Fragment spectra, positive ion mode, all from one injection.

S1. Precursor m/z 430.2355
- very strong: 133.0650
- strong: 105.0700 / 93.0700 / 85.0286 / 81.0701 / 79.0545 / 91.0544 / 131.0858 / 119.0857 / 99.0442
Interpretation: By mass alone: 119.0857 C9H11+, 105.0700 C8H9+, 93.0700 C7H9+, 91.0544 C7H7+, 85.0286 C4H5O2+, 81.0701 C6H9+, 79.0545 C6H7+. Formula candidates: C21H37NO6P+, score 0.31. It comes off at 3.8 min.

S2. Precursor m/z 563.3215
- very strong: 401.2692 [C25H37O4+] / 131.0858 / 105.0700 [C8H9+] / 309.2209 [C22H29O+] / 85.0286 [C4H5O2+] / 145.1014 / 81.0701 [C6H9+] / 93.0700 [C7H9+] / 91.0543 [C7H7+] / 119.0857 [C9H11+]
Interpretation: Best ion formula, uncertain: C31H47O9+. Confidence 0.83. It comes off at 3.8 min.

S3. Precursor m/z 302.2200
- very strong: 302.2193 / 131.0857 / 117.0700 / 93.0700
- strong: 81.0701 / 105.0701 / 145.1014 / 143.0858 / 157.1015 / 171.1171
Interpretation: Best ion formula, uncertain: C20H29O2+. The selected precursor is its M+1 isotope peak. Confidence 0.67. It comes off at 4.0 min.

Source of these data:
Source given for the study: environmental samples
Instrument: Q Exactive
Preparation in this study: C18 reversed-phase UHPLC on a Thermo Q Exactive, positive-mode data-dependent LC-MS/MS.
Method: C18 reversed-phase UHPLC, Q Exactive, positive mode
Title: EMP 500 Metabolomics
